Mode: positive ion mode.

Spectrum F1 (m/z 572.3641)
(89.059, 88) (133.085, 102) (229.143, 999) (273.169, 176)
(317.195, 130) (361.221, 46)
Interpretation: Tentatively O=C(CCCCCCCCC(=O)OCCOCCOCCOCCO)OCCOCCOCCOCCO (C26H50O12, [M+NH4]+). tR 387 s.
Structure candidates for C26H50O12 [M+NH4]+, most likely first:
0.67 O=C(CCCCCCCCC(=O)OCCOCCOCCOCCO)OCCOCCOCCOCCO
0.33 not listed
Fragment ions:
89.059 C4H9O2+
229.143 C12H21O4+
273.169 C14H25O5+

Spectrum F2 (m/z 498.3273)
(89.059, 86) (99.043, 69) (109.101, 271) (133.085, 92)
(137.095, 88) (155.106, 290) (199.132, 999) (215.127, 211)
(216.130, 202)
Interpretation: Ion formula probably C23H48NO10+. tR 387 s.
Fragment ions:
89.059 C4H9O2+
99.043 C5H7O2+
109.101 C8H13+
137.095 C9H13O+
155.106 C9H15O2+
199.132 C11H19O3+
215.127 C11H19O4+

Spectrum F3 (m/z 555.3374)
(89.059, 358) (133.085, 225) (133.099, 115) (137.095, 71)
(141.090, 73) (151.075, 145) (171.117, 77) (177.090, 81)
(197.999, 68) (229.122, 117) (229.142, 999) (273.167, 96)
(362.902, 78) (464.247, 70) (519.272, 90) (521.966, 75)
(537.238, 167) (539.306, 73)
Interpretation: Ion formula probably C26H51O12+. tR 388 s.
Structure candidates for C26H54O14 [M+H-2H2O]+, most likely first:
0.30 HO-PEG13-OH, OCCOCCOCCOCCOCCOCCOCCOCCOCCOCCOCCOCCOCCO
0.70 not listed
Fragment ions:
89.059 C4H9O2+
137.095 C9H13O+
141.090 C8H13O2+
151.075 C9H11O2+
171.117 C13H15+
177.090 C11H13O2+
229.122 C15H17O2+
229.142 C12H21O4+
273.167 C14H25O5+

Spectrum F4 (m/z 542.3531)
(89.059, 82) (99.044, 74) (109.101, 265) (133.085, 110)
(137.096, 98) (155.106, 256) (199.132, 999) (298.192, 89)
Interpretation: Ion formula probably C25H52NO11+. tR 392 s.
Fragment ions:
89.059 C4H9O2+
99.044 C5H7O2+
109.101 C8H13+
137.096 C9H13O+
155.106 C9H15O2+
199.132 C11H19O3+

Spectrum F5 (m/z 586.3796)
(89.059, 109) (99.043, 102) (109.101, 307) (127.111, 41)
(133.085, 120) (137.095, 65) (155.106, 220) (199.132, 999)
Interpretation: Ion C27H56NO12+, likely [M+NH4]+ of C27H52O12; structure open. A better scan would help confirm this. tR 397 s.
Fragment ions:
89.059 C4H9O2+
99.043 C5H7O2+
109.101 C8H13+
127.111 C8H15O+
137.095 C9H13O+
155.106 C9H15O2+
199.132 C11H19O3+

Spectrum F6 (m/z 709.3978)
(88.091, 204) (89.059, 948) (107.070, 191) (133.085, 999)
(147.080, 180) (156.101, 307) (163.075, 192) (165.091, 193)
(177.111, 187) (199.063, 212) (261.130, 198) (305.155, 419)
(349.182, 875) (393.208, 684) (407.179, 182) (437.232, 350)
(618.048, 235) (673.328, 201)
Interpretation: Ion C32H62NaO15+, likely [M+Na]+ of C32H62O15; structure open. Another ion of the same compound would help confirm this. tR 399 s.
Fragment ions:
89.059 C4H9O2+
107.070 C4H11O3+
147.080 C10H11O+
163.075 C10H11O2+
165.091 C10H13O2+
177.111 C8H17O4+
261.130 C10H22NaO6+
305.155 C12H26NaO7+
349.182 C14H30NaO8+
393.208 C16H34NaO9+

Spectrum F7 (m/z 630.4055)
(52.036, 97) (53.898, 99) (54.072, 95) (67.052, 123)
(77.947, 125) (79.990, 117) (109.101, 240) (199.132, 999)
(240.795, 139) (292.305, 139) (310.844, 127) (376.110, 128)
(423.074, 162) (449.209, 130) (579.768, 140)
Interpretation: Ion C29H60NO13+, likely [M+NH4]+ of C29H56O13; structure open. A better scan would help confirm this. tR 401 s.
Fragment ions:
109.101 C8H13+
199.132 C11H19O3+

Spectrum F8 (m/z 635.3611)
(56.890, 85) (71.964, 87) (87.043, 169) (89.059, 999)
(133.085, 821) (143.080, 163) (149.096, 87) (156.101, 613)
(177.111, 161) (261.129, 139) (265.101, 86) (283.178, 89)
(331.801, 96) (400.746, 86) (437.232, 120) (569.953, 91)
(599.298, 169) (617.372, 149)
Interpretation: Ion C29H56NaO13+, likely [M+Na]+ of C29H56O13; structure open. Another ion of the same compound would help confirm this. tR 403 s.
Fragment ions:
87.043 C4H7O2+
89.059 C4H9O2+
149.096 C10H13O+
177.111 C8H17O4+
265.101 C21H13+

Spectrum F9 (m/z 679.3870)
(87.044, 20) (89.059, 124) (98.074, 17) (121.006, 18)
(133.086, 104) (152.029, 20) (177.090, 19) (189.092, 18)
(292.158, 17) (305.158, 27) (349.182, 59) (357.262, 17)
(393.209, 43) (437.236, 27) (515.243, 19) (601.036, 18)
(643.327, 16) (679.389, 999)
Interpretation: Small ions: 89.059 C4H9O2+, 87.044 C4H7O2+. Possible markers: 89.059 (polyethylene glycol unit). tR 406 s.

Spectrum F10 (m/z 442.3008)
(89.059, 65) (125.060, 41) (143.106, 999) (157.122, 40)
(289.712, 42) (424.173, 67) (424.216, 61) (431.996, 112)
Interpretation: Small ions: 143.106 C8H15O2+, 89.059 C4H9O2+. Formula candidates: C20H44NO9+ 0.32. tR 408 s.

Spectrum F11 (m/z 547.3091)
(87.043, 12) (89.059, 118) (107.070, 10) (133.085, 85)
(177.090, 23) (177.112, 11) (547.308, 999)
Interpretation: Ion C25H48NaO11+, likely [M+Na]+ of C25H48O11; structure open. Another ion of the same compound would help confirm this. tR 410 s.
Fragment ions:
87.043 C4H7O2+
89.059 C4H9O2+
107.070 C4H11O3+
177.090 C11H13O2+
177.112 C8H17O4+
547.308 C25H48NaO11+ precursor

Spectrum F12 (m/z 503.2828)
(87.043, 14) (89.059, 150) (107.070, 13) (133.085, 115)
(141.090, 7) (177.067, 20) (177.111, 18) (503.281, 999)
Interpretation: Ion C23H44NaO10+, likely [M+Na]+ of C23H44O10; structure open. Another ion of the same compound would help confirm this. tR 410 s.
Fragment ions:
87.043 C4H7O2+
89.059 C4H9O2+
107.070 C4H11O3+
141.090 C8H13O2+
177.111 C8H17O4+
503.281 C23H44NaO10+ precursor

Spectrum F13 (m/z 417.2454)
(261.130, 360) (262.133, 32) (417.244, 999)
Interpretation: Ion C19H38NaO8+, likely [M+Na]+ of C19H38O8; structure open. tR 414 s.
Fragment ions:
261.130 C10H22NaO6+
417.244 C19H38NaO8+ precursor

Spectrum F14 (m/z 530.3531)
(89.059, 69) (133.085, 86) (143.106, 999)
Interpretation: Tentatively CCCCCC(=O)OCCOCCOCCOCCOCCOCCOCCOCCOCCO (C24H48O11, [M+NH4]+). tR 417 s.
Structure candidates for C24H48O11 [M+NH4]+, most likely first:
0.67 CCCCCC(=O)OCCOCCOCCOCCOCCOCCOCCOCCOCCO
0.33 not listed
Fragment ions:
89.059 C4H9O2+
143.106 C8H15O2+

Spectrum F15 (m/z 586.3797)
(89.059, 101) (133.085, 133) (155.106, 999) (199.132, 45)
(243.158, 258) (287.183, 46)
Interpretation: Ion C27H56NO12+, likely [M+NH4]+ of C27H52O12; structure open. A better scan would help confirm this. tR 419 s.
Structure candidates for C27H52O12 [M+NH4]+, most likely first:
0.13 O=C(CCCCCCCCCC(=O)OCCOCCOCCOCCO)OCCOCCOCCOCCO (in silico)
0.87 not listed
Fragment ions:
89.059 C4H9O2+
155.106 C9H15O2+
199.132 C11H19O3+
243.158 C13H23O4+
287.183 C15H27O5+

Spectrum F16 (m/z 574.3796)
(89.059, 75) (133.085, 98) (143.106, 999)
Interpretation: [M+NH4]+ of C26H52O12, probably CCCCCC(=O)OCCOCCOCCOCCOCCOCCOCCOCCOCCOCCO. Likely class: Fatty Acyls. tR 421 s.
Structure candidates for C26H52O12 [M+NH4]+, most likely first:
0.73 CCCCCC(=O)OCCOCCOCCOCCOCCOCCOCCOCCOCCOCCO
0.27 not listed
Fragment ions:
89.059 C4H9O2+
143.106 C8H15O2+

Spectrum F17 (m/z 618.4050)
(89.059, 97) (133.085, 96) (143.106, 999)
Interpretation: [M+NH4]+ of C28H56O13, probably CCCCCC(=O)OCCOCCOCCOCCOCCOCCOCCOCCOCCOCCOCCO. tR 426 s.
Structure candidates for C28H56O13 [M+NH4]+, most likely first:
0.71 CCCCCC(=O)OCCOCCOCCOCCOCCOCCOCCOCCOCCOCCOCCO
0.03 CCC(C)(C)C(=O)OCCOCCOCCOCCOCCOCCOCCOCCOCCOCCOCCO
0.26 not listed
Fragment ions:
89.059 C4H9O2+
143.106 C8H15O2+

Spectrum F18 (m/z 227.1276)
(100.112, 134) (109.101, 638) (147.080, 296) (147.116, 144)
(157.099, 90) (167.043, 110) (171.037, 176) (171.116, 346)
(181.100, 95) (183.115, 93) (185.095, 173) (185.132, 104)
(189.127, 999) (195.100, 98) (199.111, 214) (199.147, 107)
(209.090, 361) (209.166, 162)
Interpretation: Composition C12H19O4+; not identified further. A better scan would help confirm this. tR 433 s.

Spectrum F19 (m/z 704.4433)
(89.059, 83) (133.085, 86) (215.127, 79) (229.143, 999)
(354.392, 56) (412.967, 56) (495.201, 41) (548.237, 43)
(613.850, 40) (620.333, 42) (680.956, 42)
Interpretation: Ion formula probably C32H66NO15+. Another ion of the same compound would help confirm this. tR 438 s.
Fragment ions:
89.059 C4H9O2+
215.127 C11H19O4+
229.143 C12H21O4+

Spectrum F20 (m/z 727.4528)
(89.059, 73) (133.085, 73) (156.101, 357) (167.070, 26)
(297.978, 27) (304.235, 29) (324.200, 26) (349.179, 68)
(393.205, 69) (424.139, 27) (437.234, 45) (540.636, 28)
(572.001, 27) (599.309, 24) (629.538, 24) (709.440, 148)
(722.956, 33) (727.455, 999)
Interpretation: Neutral losses: H2O to 709.440. Small ions: 156.101 C8H14NO2+, 89.059 C4H9O2+. Possible markers: 89.059 (polyethylene glycol unit). tR 440 s.

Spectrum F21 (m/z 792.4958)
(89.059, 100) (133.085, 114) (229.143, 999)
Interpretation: Ion C36H74NO17+, likely [M+NH4]+ of C36H70O17; structure open. tR 443 s.
Fragment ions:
89.059 C4H9O2+
229.143 C12H21O4+

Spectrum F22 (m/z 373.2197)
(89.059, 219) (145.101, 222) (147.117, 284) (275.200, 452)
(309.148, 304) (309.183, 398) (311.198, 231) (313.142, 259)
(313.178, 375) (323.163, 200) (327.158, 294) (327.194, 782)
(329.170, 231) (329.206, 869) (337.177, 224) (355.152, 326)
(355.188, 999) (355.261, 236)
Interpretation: Small ions: 147.117 C11H15+, 145.101 C11H13+, 89.059 C4H9O2+. Possible markers: 89.059 (polyethylene glycol unit). tR 443 s.

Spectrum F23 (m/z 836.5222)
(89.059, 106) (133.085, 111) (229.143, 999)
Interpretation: Ion C38H78NO18+, likely [M+NH4]+ of C38H74O18; structure open. tR 445 s.
Structure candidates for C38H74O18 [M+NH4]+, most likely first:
0.14 COC(=O)CCCCCCCC(=O)OCCOCCOCCOCCOCCOCCOCCOCCOCCOCCOCCOCCOCCOCCO (in silico)
0.04 O=C(O)CCCCCCCCC(=O)OCCOCCOCCOCCOCCOCCOCCOCCOCCOCCOCCOCCOCCOCCO (in silico)
0.82 not listed
Fragment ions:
89.059 C4H9O2+
229.143 C12H21O4+

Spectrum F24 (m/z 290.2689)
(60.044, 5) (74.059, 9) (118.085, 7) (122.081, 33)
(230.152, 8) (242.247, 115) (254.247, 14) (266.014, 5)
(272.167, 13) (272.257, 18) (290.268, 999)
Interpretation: Tentatively N,N-bis(2-hydroxyethyl)dodecan-1-amine oxide, CCCCCCCCCCCC[N+]([O-])(CCO)CCO or a related isomer (C16H35NO3, [M+H]+). tR 449 s.
Structure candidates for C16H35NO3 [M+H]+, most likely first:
0.65 N,N-bis(2-hydroxyethyl)dodecan-1-amine oxide, CCCCCCCCCCCC[N+]([O-])(CCO)CCO
0.35 not listed
Fragment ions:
60.044 C2H6NO+
74.059 C3H8NO+
118.085 C5H12NO2+
122.081 C4H12NO3+
242.247 C15H32NO+
254.247 C16H32NO+
272.257 C16H34NO2+
290.268 C16H36NO3+ precursor

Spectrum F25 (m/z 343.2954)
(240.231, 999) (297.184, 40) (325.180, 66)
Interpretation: Composition C19H39N2O3+; not identified further. A better scan would help confirm this. tR 450 s.
Fragment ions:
240.231 C15H30NO+

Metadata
Source given for the study: environmental samples
MS platform: LTQ Orbitrap Elite
Material: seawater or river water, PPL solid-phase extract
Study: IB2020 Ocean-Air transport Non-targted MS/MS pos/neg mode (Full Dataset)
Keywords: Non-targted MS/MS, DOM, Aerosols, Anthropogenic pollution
